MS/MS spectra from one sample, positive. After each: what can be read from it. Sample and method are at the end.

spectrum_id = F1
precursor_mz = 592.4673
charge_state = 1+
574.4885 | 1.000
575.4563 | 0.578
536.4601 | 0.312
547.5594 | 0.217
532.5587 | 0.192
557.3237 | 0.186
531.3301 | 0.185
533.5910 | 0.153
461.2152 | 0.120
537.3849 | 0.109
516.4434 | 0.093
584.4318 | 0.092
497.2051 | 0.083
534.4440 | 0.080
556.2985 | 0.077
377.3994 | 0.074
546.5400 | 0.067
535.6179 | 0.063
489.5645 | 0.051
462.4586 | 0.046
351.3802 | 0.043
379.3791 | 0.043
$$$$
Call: Composition C32H67NO6P+; not identified further. A better scan would help confirm this. Some main peaks are unassigned, so the spectrum may be mixed. It comes off at 2366 s.

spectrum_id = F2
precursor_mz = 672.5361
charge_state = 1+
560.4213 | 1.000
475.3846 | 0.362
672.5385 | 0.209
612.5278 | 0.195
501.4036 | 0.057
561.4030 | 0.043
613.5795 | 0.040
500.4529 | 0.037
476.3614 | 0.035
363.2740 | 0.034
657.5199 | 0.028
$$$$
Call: Ion formula probably C38H74NO8+. A better scan would help confirm this. Some main peaks are unassigned, so the spectrum may be mixed. It comes off at 2349 s.

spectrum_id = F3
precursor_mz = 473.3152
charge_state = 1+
417.2540 | 1.000 (C25H38O3P+ (C4H8 lost))
473.3159 | 0.994 (precursor)
361.1914 | 0.697 (C21H30O3P+)
305.1292 | 0.054 (C17H22O3P+)
$$$$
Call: Ion C29H46O3P+, likely [M+H]+ of C29H45O3P; structure open. Class: Benzene and substituted derivatives. (p = 0.70). It comes off at 2339 s.
Candidates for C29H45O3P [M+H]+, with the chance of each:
CC(C)(C)c1ccc(OP(C)(=O)Oc2ccc(C(C)(C)C)cc2C(C)(C)C)c(C(C)(C)C)c1: 0.30
bis(2,4-ditert-butylphenyl) methyl phosphite, COP(Oc1ccc(C(C)(C)C)cc1C(C)(C)C)Oc1ccc(C(C)(C)C)cc1C(C)(C)C: 0.11
Cc1cc(C(C)(C)C)c(OP(O)Oc2ccc(C(C)(C)C)cc2C(C)(C)C)c(C(C)(C)C)c1: 0.04
Cc1cc(C(C)(C)C)cc(C(C)(C)C)c1OP(O)Oc1ccc(C(C)(C)C)cc1C(C)(C)C: 0.03
other: 0.52

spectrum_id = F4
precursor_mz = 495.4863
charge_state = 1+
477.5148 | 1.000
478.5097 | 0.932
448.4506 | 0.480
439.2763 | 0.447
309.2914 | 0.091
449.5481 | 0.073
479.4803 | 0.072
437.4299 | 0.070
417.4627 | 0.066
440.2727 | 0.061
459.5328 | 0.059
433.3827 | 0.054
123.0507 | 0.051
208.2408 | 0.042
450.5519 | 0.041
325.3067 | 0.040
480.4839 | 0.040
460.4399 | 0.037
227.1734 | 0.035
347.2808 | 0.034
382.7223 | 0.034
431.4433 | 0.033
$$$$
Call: Composition C31H63N2O2+; not identified further. A better scan would help confirm this. Some main peaks are unassigned, so the spectrum may be mixed. It comes off at 2356 s.

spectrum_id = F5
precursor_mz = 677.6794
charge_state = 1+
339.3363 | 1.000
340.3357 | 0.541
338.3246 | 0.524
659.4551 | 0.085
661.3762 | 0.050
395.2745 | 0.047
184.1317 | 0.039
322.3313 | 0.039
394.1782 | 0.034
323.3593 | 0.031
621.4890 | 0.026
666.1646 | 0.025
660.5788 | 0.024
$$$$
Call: Ion formula probably C44H87N2O2+. What was isolated is the M+2 isotope of that ion. It comes off at 2339 s.

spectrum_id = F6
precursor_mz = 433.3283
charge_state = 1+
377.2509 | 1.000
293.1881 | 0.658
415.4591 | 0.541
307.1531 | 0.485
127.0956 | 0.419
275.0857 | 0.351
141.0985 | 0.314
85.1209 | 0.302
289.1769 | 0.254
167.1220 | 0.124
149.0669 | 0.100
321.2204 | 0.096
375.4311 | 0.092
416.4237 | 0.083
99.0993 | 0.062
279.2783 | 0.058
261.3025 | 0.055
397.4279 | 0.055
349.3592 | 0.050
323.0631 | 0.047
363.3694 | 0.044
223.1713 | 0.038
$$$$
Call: Ion formula probably C27H45O4+. A better scan would help confirm this. Some main peaks are unassigned, so the spectrum may be mixed. It comes off at 2331 s.

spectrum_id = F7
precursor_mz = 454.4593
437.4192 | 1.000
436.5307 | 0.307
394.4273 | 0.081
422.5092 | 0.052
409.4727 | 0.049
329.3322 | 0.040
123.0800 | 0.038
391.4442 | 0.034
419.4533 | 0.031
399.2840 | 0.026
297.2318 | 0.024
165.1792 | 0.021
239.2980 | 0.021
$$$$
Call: Ion formula probably C29H60NO2+. It comes off at 2326 s.

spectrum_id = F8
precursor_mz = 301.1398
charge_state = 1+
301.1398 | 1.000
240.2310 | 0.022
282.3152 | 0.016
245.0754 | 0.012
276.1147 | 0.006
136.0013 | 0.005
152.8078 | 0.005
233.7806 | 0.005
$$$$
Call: Ion formula probably C16H22NaO4+. A better scan would help confirm this. It comes off at 2332 s.

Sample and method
Organism: Homo sapiens
Instrument: LTQ Orbitrap Velos
Time: 12 h
Material: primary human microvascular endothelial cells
Extract: MPLEx chloroform phase (lipids)
Method: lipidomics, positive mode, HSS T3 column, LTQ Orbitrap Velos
Treatment: icMERS-CoV infection
Project: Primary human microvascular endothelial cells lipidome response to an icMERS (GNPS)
Keywords: omics, lipidomics, MERS-CoV
Accession: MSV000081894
